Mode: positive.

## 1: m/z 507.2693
dominant	195.002 [C3H9NaO6P+]; 313.273 [C19H37O3+]; 507.267 [C22H45NaO9P+ precursor]
major	176.989
minor	151.075 [C9H11O2+]; 165.087 [C8H14NaO2+]; 196.005; 205.124; 231.032; 269.035; 314.276; 415.221; 433.231 [C19H39NaO7P+ (loss of C3H6O2)]; 467.299; 468.303; 489.261; 505.281
Assignment: Probably LPG 16:0, C22H45O9P, as [M+Na]+. RT = 398 s

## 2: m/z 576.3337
dominant	148.003
major	426.263 [C21H41NNaO4S+]; 576.334 [C30H51NNaO6S+ precursor]
minor	438.263 [C22H41NNaO4S+]; 450.333 [C28H45NNaO2+]; 451.327
trace	149.006; 150.003 [C3H4NO6+]; 427.265; 574.383
Assignment: C30H51NNaO6S+; most likely C30H51NO6S as [M+Na]+. No structure assigned. RT = 414 s.
Chance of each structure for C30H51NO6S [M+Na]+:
  Cc1c(O)cc2c(c1C)OC(C)(CCCC(C)CCCC(C)CCCC(C)C(=O)NCCS(=O)(=O)O)CC2 (in silico), p=0.20
  other, p=0.80

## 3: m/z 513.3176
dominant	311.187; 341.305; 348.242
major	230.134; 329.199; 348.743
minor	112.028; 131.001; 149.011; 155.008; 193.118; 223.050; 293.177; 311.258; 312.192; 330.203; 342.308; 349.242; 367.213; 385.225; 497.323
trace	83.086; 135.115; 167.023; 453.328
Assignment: Probably LPG 18:0, C24H49O9P, as [M+H]+. RT = 444 s

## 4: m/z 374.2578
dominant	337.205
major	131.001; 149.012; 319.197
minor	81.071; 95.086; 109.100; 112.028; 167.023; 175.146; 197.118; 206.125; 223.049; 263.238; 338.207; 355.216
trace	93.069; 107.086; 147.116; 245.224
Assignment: Fragments with one fitting formula: 109.100 C8H13+, 95.086 C7H11+. No formula scored well. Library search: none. RT = 454 s

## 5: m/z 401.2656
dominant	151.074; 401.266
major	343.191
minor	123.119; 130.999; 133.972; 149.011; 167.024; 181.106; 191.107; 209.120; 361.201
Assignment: Ion formula C23H38NaO4+; adduct and structure open. Another ion of the same compound would help confirm this. RT = 456 s

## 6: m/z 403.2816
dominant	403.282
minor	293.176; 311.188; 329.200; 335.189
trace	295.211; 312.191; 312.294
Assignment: Tentative composition C23H40NaO4+. Another ion of the same compound would help confirm this. RT = 473 s

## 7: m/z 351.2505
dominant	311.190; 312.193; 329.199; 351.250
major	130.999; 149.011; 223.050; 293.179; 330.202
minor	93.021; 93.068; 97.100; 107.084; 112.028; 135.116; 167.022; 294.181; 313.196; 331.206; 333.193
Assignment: Ion formula C19H36NaO4+; adduct and structure open. Another ion of the same compound would help confirm this. Some main peaks are unassigned, so the spectrum may be mixed. RT = 445 s

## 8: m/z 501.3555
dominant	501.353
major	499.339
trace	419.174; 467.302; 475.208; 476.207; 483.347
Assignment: Tentative composition C29H50NaO5+. This scan alone may not settle the call. RT = 401 s

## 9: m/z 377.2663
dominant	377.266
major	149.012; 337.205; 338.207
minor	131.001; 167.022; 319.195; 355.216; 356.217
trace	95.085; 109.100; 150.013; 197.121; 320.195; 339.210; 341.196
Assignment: Ion formula C21H38NaO4+; adduct and structure open. Another ion of the same compound would help confirm this. Some main peaks are unassigned, so the spectrum may be mixed. RT = 459 s

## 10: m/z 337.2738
dominant	95.086 [C7H11+]; 337.274 [C21H37O3+ precursor]
major	81.070 [C6H9+]; 93.070 [C7H9+]; 105.069 [C8H9+]; 109.101 [C8H13+]; 119.085 [C9H11+]; 123.116 [C9H15+]; 133.100 [C10H13+]; 147.117 [C11H15+]
minor	67.055; 69.072; 79.055 [C6H7+]; 83.085 [C6H11+]; 91.055; 97.101 [C7H13+]; 107.085 [C8H11+]; 110.106; 121.100 [C9H13+]; 135.116 [C10H15+]; 137.130; 149.133 [C11H17+]; 151.111 [C10H15O+]; 161.131; 175.149; 263.236 [C18H31O+ (loss of C3H6O2)]
trace	83.048 [C5H7O+]; 96.089; 97.065 [C6H9O+]; 111.079 [C7H11O+]; 131.084 [C10H11+]; 137.095 [C9H13O+]; 151.149; 153.126 [C10H17O+]; 163.148 [C12H19+]; 189.160
Assignment: Tentatively the lipid MG 18:2 (C21H38O4, [M+H-H2O]+). RT = 453 s

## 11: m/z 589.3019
dominant	180.101 [C10H14NO2+]; 299.139 [C17H19N2O3+]; 301.154 [C17H21N2O3+]
major	303.170 [C17H23N2O3+]
minor	124.076; 300.141; 302.159; 304.172; 464.219 [C31H30NO3+]; 466.233 [C26H32N3O5+]
trace	181.103
Assignment: [M+H]+ of C33H40N4O6; a weak lead is C=CC1=C(C)C(Cc2[nH]c(Cc3[nH]c(C=C4NC(=O)C(C)=C4CC)c(C)c3CCC(=O)O)c(CCC(=O)O)c2C)NC1=O or something close to it. RT = 404 s

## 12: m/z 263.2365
dominant	81.070 [C6H9+]; 95.085 [C7H11+]
major	93.070 [C7H9+]; 109.102; 121.101 [C9H13+]; 133.101 [C10H13+]; 161.130; 263.237 [C18H31O+ precursor]
minor	67.056; 79.055; 91.055 [C7H7+]; 96.086; 97.064 [C6H9O+]; 105.070 [C8H9+]; 107.085 [C8H11+]; 111.082; 113.096 [C7H13O+]; 119.085 [C9H11+]; 123.116 [C9H15+]; 135.116 [C10H15+]; 137.133; 147.114; 149.132 [C11H17+]; 163.148 [C12H19+]; 165.162 [C12H21+ (loss of C6H10O)]; 175.147 [C13H19+ (loss of C5H12O)]; 189.161; 245.226 [C18H29+ (loss of H2O)]
trace	80.058; 94.074; 105.044; 108.088; 109.067; 137.097
Assignment: Ion formula C18H31O+; adduct and structure open. Class: Fatty Acyls. RT = 458 s

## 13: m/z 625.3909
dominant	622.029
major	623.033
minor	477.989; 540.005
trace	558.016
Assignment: Ion formula C32H58NaO10+; adduct and structure open. Another ion of the same compound would help confirm this. Some main peaks are unassigned, so the spectrum may be mixed. RT = 405 s

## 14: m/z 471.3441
dominant	471.343 [C28H48NaO4+ precursor]
minor	321.276 [C19H38NaO2+]
trace	151.079; 322.279
Assignment: Tentative composition C28H48NaO4+. This scan alone may not settle the call. RT = 465 s

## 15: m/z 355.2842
dominant	81.070 [C6H9+]; 95.086 [C7H11+]; 109.101 [C8H13+]; 245.226 [C18H29+]; 263.236 [C18H31O+ (loss of C3H8O3)]
major	93.070 [C7H9+]; 107.086 [C8H11+]; 119.085 [C9H11+]; 121.101 [C9H13+]; 123.116 [C9H15+]; 133.101 [C10H13+]; 135.116 [C10H15+]; 137.132 [C10H17+]; 147.116 [C11H15+]; 149.131 [C11H17+]; 161.131 [C12H17+]; 163.148 [C12H19+]; 175.147 [C13H19+]; 337.274
minor	67.055; 79.055 [C6H7+]; 83.086 [C6H11+]; 91.054 [C7H7+]; 96.089; 97.065 [C6H9O+]; 97.101 [C7H13+]; 105.069 [C8H9+]; 110.104; 137.095 [C9H13O+]; 151.148 [C11H19+]; 165.164 [C12H21+]; 177.164 [C13H21+]; 189.164 [C14H21+]; 203.179; 246.229; 264.240
Assignment: C21H39O4+; most likely C21H38O4 as [M+H]+. No structure assigned. RT = 458 s

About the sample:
Sample origin: Mus musculus
Instrument: impact
Method: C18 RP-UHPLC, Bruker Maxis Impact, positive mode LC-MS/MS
